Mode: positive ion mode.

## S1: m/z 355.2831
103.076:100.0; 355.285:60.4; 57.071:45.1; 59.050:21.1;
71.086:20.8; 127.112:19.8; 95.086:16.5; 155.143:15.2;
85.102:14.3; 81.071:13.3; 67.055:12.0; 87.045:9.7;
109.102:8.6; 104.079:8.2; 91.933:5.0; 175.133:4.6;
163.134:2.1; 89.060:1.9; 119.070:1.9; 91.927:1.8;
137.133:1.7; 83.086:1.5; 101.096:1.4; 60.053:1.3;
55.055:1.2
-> The ion is C21H39O4+. This scan alone may not settle the call. Eluted at 742 s.
Peak formulas, by exact mass: 355.285 = C21H39O4+ precursor; 175.133 = C9H19O3+; 155.143 = C10H19O+; 127.112 = C8H15O+; 109.102 = C8H13+; 103.076 = C5H11O2+; 95.086 = C7H11+; 87.045 = C4H7O2+; 85.102 = C6H13+; 81.071 = C6H9+; 71.086 = C5H11+; 67.055 = C5H7+; 59.050 = C3H7O+; 57.071 = C4H9+

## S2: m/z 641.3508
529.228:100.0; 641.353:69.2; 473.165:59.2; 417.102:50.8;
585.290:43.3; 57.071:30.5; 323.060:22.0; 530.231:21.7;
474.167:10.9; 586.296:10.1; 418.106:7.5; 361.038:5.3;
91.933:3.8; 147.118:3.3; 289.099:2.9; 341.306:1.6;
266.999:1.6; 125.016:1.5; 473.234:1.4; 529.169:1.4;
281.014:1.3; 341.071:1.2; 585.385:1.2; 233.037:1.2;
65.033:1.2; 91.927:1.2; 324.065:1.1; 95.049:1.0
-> Mass differences fit C4H8 to 585.290. Low-mass fragments fit 57.071 C4H9+. No formula scored well. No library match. Eluted at 742 s.

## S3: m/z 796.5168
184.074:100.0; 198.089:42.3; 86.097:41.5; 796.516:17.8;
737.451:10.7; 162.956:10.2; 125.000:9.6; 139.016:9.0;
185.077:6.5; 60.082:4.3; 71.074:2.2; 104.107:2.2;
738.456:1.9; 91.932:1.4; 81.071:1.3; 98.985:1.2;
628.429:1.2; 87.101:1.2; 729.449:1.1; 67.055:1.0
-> Mass differences fit C3H9N to 737.451. Low-mass fragments fit 86.097 C5H12N+. No formula scored well. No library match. Eluted at 744 s.

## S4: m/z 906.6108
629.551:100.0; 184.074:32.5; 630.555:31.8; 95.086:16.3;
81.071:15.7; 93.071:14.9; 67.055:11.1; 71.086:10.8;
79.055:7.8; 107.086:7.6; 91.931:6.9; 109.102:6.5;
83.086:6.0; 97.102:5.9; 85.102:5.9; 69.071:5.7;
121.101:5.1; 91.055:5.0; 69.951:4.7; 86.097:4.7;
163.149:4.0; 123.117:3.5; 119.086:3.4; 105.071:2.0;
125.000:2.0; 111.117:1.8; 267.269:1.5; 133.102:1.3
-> The ion is C47H89NO13P+. This scan alone may not settle the call. Eluted at 744 s.
Peak formulas, by exact mass: 629.551 = C41H73O4+; 184.074 = C5H15NO4P+; 163.149 = C12H19+; 121.101 = C9H13+; 109.102 = C8H13+; 107.086 = C8H11+; 97.102 = C7H13+; 95.086 = C7H11+; 93.071 = C7H9+; 91.055 = C7H7+; 85.102 = C6H13+; 83.086 = C6H11+; 81.071 = C6H9+; 79.055 = C6H7+; 71.086 = C5H11+; 69.071 = C5H9+; 67.055 = C5H7+

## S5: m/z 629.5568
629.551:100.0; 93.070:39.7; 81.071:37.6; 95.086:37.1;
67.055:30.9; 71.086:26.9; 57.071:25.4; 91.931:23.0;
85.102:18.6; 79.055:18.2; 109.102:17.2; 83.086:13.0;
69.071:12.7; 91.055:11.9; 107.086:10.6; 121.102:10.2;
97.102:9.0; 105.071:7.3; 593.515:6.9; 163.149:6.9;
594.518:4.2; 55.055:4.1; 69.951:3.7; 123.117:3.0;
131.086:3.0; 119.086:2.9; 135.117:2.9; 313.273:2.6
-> Low-mass fragments fit 135.117 C10H15+, 131.086 C10H11+, 123.117 C9H15+, 121.102 C9H13+, 119.086 C9H11+, 109.102 C8H13+, 107.086 C8H11+, 105.071 C8H9+, 97.102 C7H13+, 95.086 C7H11+, 93.070 C7H9+, 91.055 C7H7+, 85.102 C6H13+, 83.086 C6H11+, 81.071 C6H9+, 79.055 C6H7+, 71.086 C5H11+, 69.071 C5H9+, 67.055 C5H7+, 57.071 C4H9+, 55.055 C4H7+. Possible markers: 91.055 (benzyl or tropylium). No formula scored well. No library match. Eluted at 746 s.

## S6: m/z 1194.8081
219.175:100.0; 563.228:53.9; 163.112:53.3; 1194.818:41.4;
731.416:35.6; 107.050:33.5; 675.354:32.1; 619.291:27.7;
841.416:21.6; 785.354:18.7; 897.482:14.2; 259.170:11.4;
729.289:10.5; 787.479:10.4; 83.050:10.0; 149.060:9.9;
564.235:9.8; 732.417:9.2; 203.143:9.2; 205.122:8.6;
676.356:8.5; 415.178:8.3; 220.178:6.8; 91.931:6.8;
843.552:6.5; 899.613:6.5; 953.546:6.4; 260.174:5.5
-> Tentatively Antioxidant 1010, CC(C)(C)c1cc(CCC(=O)OCC(COC(=O)CCc2cc(C(C)(C)C)c(O)c(C(C)(C)C)c2)(COC(=O)CCc2cc(C(C)(C)C)c(O)c(C(C)(C)C)c2)COC(=O)CCc2cc(C(C)(C)C)c(O)c(C(C)(C)C)c2)cc(C(C)(C)C)c1O (C73H108O12, [M+NH4]+). This ion alone may not settle the call. Eluted at 746 s.
Peak formulas, by exact mass: 1194.818 = C73H112NO12+ precursor; 953.546 = C57H77O12+; 899.613 = C56H83O9+; 897.482 = C53H69O12+; 841.416 = C49H61O12+; 787.479 = C48H67O9+; 785.354 = C45H53O12+; 731.416 = C44H59O9+; 729.289 = C41H45O12+; 675.354 = C40H51O9+; 415.178 = C23H27O7+; 259.170 = C17H23O2+; 219.175 = C15H23O+; 205.122 = C13H17O2+; 203.143 = C14H19O+; 163.112 = C11H15O+; 149.060 = C9H9O2+; 107.050 = C7H7O+; 83.050 = C5H7O+

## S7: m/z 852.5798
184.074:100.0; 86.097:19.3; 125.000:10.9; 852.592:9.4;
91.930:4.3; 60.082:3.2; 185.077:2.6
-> Tentative composition C47H83NO10P+. This scan alone may not settle the call. Eluted at 747 s.
Possible structures for C47H82NO10P [M+H]+ (probability): CCCCCCCC(=O)OCC(COP(=O)([O-])OCC[N+](C)(C)C)OC(=O)CCC(=O)OC1CCC2(C)C(=CCC3C2CCC2(C)C(C(C)CCCC(C)C)CCC32)C1: 0.05; CCCCCCCC(=O)OC(COC(=O)CCC(=O)OC1CCC2(C)C(=CCC3C2CCC2(C)C(C(C)CCCC(C)C)CCC32)C1)COP(=O)([O-])OCC[N+](C)(C)C: 0.03; none of these: 0.92
Peak formulas, by exact mass: 184.074 = C5H15NO4P+; 125.000 = C2H6O4P+; 86.097 = C5H12N+

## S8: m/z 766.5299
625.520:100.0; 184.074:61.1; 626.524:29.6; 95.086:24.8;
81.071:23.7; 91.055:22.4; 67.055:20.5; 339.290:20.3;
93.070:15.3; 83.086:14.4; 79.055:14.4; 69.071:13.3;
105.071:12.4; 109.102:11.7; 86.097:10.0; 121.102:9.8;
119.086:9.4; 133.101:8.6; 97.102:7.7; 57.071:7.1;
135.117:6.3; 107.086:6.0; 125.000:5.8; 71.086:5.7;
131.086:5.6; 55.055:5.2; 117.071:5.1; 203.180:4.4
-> The ion is C43H77NO8P+. Eluted at 749 s.
Peak formulas, by exact mass: 339.290 = C21H39O3+; 203.180 = C15H23+; 184.074 = C5H15NO4P+; 135.117 = C10H15+; 133.101 = C10H13+; 131.086 = C10H11+; 125.000 = C2H6O4P+; 121.102 = C9H13+; 119.086 = C9H11+; 117.071 = C9H9+; 109.102 = C8H13+; 107.086 = C8H11+; 105.071 = C8H9+; 97.102 = C7H13+; 95.086 = C7H11+; 93.070 = C7H9+; 91.055 = C7H7+; 86.097 = C5H12N+; 83.086 = C6H11+; 81.071 = C6H9+; 79.055 = C6H7+; 71.086 = C5H11+; 69.071 = C5H9+; 67.055 = C5H7+; 57.071 = C4H9+; 55.055 = C4H7+

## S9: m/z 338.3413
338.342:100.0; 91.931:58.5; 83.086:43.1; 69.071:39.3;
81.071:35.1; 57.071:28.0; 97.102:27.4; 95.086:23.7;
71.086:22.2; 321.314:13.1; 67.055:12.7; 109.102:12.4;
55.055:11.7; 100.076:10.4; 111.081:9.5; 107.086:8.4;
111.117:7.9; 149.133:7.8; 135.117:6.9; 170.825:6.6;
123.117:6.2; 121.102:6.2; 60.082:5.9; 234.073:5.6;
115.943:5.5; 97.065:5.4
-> The ion is C22H44NO+. Eluted at 751 s.
Peak formulas, by exact mass: 338.342 = C22H44NO+ precursor; 321.314 = C22H41O+ loss of NH3; 149.133 = C11H17+; 135.117 = C10H15+; 123.117 = C9H15+; 121.102 = C9H13+; 111.117 = C8H15+; 111.081 = C7H11O+; 109.102 = C8H13+; 107.086 = C8H11+; 100.076 = C5H10NO+; 97.102 = C7H13+; 97.065 = C6H9O+; 95.086 = C7H11+; 83.086 = C6H11+; 81.071 = C6H9+; 71.086 = C5H11+; 69.071 = C5H9+; 67.055 = C5H7+; 60.082 = C3H10N+; 57.071 = C4H9+; 55.055 = C4H7+

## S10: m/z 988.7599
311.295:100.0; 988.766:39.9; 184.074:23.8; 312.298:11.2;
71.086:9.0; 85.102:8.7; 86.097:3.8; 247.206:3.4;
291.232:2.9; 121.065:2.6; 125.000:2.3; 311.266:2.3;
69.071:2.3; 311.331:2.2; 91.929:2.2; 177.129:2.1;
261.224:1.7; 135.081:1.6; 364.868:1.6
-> Low-mass fragments fit 85.102 C6H13+, 71.086 C5H11+. No formula scored well. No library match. Eluted at 751 s.

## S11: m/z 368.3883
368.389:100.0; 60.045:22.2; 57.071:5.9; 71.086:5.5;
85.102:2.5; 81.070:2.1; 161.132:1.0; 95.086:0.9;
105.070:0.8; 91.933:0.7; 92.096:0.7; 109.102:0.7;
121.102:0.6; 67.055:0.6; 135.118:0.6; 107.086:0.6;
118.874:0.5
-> [M+H]+ of C24H49NO; a weak lead is N-docosylacetamide, CCCCCCCCCCCCCCCCCCCCCCNC(C)=O or something close to it. Eluted at 752 s.
Possible structures for C24H49NO [M+H]+ (probability): N-docosylacetamide, CCCCCCCCCCCCCCCCCCCCCCNC(C)=O: 0.55; none of these: 0.45
Peak formulas, by exact mass: 368.389 = C24H50NO+ precursor; 95.086 = C7H11+; 85.102 = C6H13+; 81.070 = C6H9+; 71.086 = C5H11+; 60.045 = C2H6NO+; 57.071 = C4H9+

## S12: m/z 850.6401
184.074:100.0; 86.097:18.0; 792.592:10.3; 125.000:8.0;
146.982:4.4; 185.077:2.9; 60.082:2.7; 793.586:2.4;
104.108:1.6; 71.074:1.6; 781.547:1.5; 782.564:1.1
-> Tentative composition C49H89NO8P+. Eluted at 752 s.
Peak formulas, by exact mass: 792.592 = C46H83NO7P+ loss of C3H6O; 184.074 = C5H15NO4P+; 125.000 = C2H6O4P+; 86.097 = C5H12N+

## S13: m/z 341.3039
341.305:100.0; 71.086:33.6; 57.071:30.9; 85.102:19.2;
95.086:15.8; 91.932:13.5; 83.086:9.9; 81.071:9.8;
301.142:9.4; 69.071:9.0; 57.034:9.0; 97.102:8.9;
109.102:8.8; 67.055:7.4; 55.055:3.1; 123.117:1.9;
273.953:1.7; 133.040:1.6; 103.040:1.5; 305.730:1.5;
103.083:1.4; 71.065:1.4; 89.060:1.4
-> Tentative composition C21H41O3+. Eluted at 752 s.
Peak formulas, by exact mass: 341.305 = C21H41O3+ precursor; 123.117 = C9H15+; 109.102 = C8H13+; 103.040 = C4H7O3+; 97.102 = C7H13+; 95.086 = C7H11+; 85.102 = C6H13+; 83.086 = C6H11+; 81.071 = C6H9+; 71.086 = C5H11+; 69.071 = C5H9+; 67.055 = C5H7+; 57.071 = C4H9+; 57.034 = C3H5O+; 55.055 = C4H7+

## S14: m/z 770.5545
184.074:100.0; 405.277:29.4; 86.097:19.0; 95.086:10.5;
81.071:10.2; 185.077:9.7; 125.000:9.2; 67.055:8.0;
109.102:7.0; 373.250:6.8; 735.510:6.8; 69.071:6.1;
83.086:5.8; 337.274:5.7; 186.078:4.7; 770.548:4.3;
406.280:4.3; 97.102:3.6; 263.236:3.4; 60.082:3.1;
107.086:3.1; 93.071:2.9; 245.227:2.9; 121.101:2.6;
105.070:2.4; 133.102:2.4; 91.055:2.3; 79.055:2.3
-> Tentatively the lipid PC 34:5 (C42H74NO8P, [M+NH4]+). The selected precursor is its M+1 isotope peak. Eluted at 754 s.

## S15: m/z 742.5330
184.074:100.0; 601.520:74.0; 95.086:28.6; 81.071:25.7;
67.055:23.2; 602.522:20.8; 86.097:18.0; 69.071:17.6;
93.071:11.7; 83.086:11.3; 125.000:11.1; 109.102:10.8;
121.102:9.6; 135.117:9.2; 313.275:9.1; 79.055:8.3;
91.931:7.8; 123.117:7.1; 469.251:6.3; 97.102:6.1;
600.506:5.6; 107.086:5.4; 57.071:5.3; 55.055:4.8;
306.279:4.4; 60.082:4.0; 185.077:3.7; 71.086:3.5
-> Tentative composition C41H77NO8P+. Class: Glycerophospholipids. Eluted at 754 s.
Peak formulas, by exact mass: 601.520 = C39H69O4+; 313.275 = C19H37O3+; 306.279 = C20H36NO+; 184.074 = C5H15NO4P+; 135.117 = C10H15+; 125.000 = C2H6O4P+; 123.117 = C9H15+; 121.102 = C9H13+; 109.102 = C8H13+; 107.086 = C8H11+; 97.102 = C7H13+; 95.086 = C7H11+; 93.071 = C7H9+; 86.097 = C5H12N+; 83.086 = C6H11+; 81.071 = C6H9+; 79.055 = C6H7+; 69.071 = C5H9+; 67.055 = C5H7+; 57.071 = C4H9+; 55.055 = C4H7+

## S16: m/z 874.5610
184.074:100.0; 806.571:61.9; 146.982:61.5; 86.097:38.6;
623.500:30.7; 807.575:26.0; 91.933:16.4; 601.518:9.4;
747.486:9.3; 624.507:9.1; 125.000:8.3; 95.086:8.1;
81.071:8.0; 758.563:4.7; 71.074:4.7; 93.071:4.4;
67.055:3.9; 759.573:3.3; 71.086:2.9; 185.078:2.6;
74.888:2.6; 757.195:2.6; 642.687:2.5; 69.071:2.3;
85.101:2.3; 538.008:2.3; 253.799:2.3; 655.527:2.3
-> Low-mass fragments fit 95.086 C7H11+, 86.097 C5H12N+, 81.071 C6H9+. No formula scored well. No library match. Eluted at 755 s.

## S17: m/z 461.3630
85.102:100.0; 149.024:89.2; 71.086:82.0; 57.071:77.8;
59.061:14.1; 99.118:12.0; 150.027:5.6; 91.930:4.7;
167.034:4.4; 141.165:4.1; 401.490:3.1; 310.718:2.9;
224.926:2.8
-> [M+H]+ of C29H48O4; a weak lead is CC(C)CCCCCCCCOC(=O)c1ccccc1C(=O)OCCCCCCCC(C)C or something close to it. Eluted at 755 s.
Possible structures for C29H48O4 [M+H]+ (probability): CC(C)CCCCCCCCOC(=O)c1ccccc1C(=O)OCCCCCCCC(C)C: 0.11; 1-O-decyl 2-O-undecyl benzene-1,2-dicarboxylate, CCCCCCCCCCCOC(=O)c1ccccc1C(=O)OCCCCCCCCCC: 0.08; CC(C)CCCCCCCCCCOC(=O)c1ccccc1C(=O)OCCCCCC(C)C: 0.05; 1-O-decyl 2-O-(9-methyldecyl) benzene-1,2-dicarboxylate, CCCCCCCCCCOC(=O)c1ccccc1C(=O)OCCCCCCCCC(C)C: 0.04; 2-O-(8-methylnonyl) 1-O-undecyl benzene-1,2-dicarboxylate, CCCCCCCCCCCOC(=O)c1ccccc1C(=O)OCCCCCCCC(C)C: 0.03; none of these: 0.69
Peak formulas, by exact mass: 167.034 = C8H7O4+; 149.024 = C8H5O3+; 141.165 = C10H21+; 99.118 = C7H15+; 85.102 = C6H13+; 71.086 = C5H11+; 57.071 = C4H9+

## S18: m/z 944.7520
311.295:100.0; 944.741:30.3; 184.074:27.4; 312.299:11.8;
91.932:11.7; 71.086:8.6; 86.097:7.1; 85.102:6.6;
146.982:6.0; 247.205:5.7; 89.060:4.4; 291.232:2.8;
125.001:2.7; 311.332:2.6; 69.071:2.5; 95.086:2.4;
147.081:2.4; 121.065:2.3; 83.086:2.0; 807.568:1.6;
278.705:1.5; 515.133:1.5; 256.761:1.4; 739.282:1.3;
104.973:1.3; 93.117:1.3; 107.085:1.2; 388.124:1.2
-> Low-mass fragments fit 86.097 C5H12N+, 85.102 C6H13+, 71.086 C5H11+. No formula scored well. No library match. Eluted at 757 s.

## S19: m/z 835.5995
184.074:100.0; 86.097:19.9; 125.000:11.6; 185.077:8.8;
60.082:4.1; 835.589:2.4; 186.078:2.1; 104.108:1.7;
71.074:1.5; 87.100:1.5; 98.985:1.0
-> Tentatively the lipid PC 40:6 (C48H84NO8P, [M+H]+). The selected precursor is its M+1 isotope peak. Eluted at 758 s.

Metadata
Source: Homo sapiens
Instrument: Q-Exactive
Preparation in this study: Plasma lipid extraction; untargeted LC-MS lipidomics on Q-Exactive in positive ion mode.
Clinical group: early-stage lung cancer
Material: plasma
Method: positive mode LC-MS, Q-Exactive
Project: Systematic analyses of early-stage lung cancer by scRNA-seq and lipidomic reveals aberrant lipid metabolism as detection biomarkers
